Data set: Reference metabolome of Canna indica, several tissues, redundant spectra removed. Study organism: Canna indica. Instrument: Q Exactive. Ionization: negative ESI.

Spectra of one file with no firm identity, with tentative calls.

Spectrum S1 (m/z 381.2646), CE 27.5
59.014:999[C2H3O2-] 78.959:49
Annotation?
Likely formula C22H38O5 ([M-H]-, ion C22H37O5-). (p = 0.82)

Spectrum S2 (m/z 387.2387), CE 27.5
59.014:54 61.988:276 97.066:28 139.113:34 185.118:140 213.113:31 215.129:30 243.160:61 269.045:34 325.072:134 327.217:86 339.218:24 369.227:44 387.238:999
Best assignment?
Tentative composition C20H35O7-.

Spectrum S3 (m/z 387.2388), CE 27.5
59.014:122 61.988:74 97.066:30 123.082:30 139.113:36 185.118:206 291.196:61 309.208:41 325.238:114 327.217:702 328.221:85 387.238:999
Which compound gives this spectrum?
The ion is C20H35O7-.

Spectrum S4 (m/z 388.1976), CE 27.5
61.988:999 72.993:152[C2HO3-] 78.959:40
What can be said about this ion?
Tentative composition C18H30NO8-. (p = 0.78)

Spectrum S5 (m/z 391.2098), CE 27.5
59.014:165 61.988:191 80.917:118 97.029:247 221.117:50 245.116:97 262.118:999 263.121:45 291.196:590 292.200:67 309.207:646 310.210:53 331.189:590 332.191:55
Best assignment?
Precursor loses C2H4O2 to 331.189. Fragments with one fitting formula: 97.029 C5H5O2-, 59.014 C2H3O2-.

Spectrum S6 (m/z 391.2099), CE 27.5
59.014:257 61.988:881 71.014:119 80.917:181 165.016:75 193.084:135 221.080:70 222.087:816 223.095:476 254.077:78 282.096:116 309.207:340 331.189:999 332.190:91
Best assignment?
Precursor loses C2H4O2 to 331.189. Fragments with one fitting formula: 71.014 C3H3O2-, 59.014 C2H3O2-.

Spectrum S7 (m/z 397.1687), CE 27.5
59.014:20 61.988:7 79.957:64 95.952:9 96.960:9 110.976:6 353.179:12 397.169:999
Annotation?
Precursor loses CO2 to 353.179. Fragments with one fitting formula: 59.014 C2H3O2-. Tentative formulas, best first: C20H29O6S- 0.16.

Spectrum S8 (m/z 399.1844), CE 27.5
79.957:8 96.960:45[HO4S-] 113.097:7[C7H13O-] 119.050:5[C8H7O-] 135.045:5[C8H7O2-] 181.051:5[C9H9O4-] 201.113:26[C10H17O4-] 213.113:12[C11H17O4-] 309.207:7 327.217:29 381.174:5 399.184:999[C20H31O6S- precursor]
Which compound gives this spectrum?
Tentative composition C20H31O6S-. (p = 0.51).
Candidates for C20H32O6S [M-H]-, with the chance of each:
  CC1C(OS(=O)(=O)O)CCC2(C)C1CCC1(C)C(C3CCC(=O)O3)CCC12: 0.18
  not listed: 0.82
